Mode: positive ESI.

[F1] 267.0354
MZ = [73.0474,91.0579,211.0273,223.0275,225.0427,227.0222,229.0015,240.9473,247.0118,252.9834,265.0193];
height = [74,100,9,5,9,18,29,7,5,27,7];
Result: Reads as inorganic or metal-containing ion. A better scan would help confirm this. Eluted at 943 s.

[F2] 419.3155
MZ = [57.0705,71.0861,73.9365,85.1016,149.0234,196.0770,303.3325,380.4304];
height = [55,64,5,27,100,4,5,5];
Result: C26H43O4+; most likely C26H42O4 as [M+H]+. No structure assigned. Eluted at 943 s.
Annotated peaks: 57.0705: C4H9+ | 71.0861: C5H11+ | 85.1016: C6H13+ | 149.0234: C8H5O3+
Candidates for C26H42O4 [M+H]+, with the chance of each: 0.30 Diisononyl phthalate, CC(C)CCCCCCOC(=O)c1ccccc1C(=O)OCCCCCCC(C)C | 0.05 Bis(3,5,5-trimethylhexyl) phthalate, CC(CCOC(=O)c1ccccc1C(=O)OCCC(C)CC(C)(C)C)CC(C)(C)C | 0.03 bis(2,4-dimethylheptyl) benzene-1,2-dicarboxylate, CCCC(C)CC(C)COC(=O)c1ccccc1C(=O)OCC(C)CC(C)CCC | 0.62 other

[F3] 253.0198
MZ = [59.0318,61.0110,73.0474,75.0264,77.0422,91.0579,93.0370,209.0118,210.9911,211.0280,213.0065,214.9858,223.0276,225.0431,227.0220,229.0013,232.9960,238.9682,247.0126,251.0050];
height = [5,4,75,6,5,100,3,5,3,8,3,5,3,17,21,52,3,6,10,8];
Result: Likely iron adduct ion: FeC7H17O4S+. Eluted at 943 s.

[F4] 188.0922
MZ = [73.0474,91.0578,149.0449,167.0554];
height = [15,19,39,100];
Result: Reads as siloxane background ion. Eluted at 944 s.

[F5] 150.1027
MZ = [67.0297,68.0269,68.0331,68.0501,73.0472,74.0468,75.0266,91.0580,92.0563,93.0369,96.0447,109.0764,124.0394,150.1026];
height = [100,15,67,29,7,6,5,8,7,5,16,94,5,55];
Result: The ion is C8H12N3+. A better scan would help confirm this. Eluted at 945 s.
Annotated peaks: 67.0297: C3H3N2+ loss of C5H9N | 68.0501: C4H6N+ loss of C4H6N2 | 109.0764: C6H9N2+ loss of C2H3N | 150.1026: C8H12N3+ precursor

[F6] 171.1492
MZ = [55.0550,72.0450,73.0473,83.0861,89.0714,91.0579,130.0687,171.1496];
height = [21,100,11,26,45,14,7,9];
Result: C9H19N2O+; most likely C9H18N2O as [M+H]+. No structure assigned. Eluted at 945 s.
Annotated peaks: 55.0550: C4H7+ | 72.0450: C3H6NO+ loss of C6H13N | 83.0861: C6H11+ loss of C3H8N2O | 89.0714: C3H9N2O+ loss of C6H10 | 171.1496: C9H19N2O+ precursor
Candidates for C9H18N2O [M+H]+, with the chance of each: 0.15 3-Cyclohexyl-1,1-dimethylurea, CN(C)C(=O)NC1CCCCC1 | 0.85 other

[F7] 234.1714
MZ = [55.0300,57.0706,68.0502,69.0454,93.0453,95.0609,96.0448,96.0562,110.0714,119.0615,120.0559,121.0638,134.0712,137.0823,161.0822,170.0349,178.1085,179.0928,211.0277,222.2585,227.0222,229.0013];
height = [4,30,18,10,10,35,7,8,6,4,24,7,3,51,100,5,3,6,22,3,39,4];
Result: C12H20N5+; most likely C12H19N5 as [M+H]+. No structure assigned. Eluted at 946 s.
Annotated peaks: 55.0300: C2H3N2+ | 57.0706: C4H9+ | 68.0502: C4H6N+ | 69.0454: C3H5N2+ | 93.0453: C5H5N2+ | 95.0609: C5H7N2+ | 96.0562: C4H6N3+ | 110.0714: C5H8N3+ | 119.0615: C7H7N2+ | 120.0559: C6H6N3+ | 137.0823: C6H9N4+ loss of C6H11N | 161.0822: C8H9N4+ loss of C4H11N

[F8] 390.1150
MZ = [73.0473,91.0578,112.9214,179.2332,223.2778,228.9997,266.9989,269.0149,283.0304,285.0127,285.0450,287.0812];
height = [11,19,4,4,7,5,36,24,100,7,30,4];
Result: Formula candidates: C15H24N3O5S2+ 0.09. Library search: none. Eluted at 946 s.

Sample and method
Instrument: Q Exactive HF
Preparation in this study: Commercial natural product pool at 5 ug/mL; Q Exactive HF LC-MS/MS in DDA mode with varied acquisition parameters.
Material: commercial natural products pool
Dose: 5 ug/mL
Method: DDA, NCE 50
Data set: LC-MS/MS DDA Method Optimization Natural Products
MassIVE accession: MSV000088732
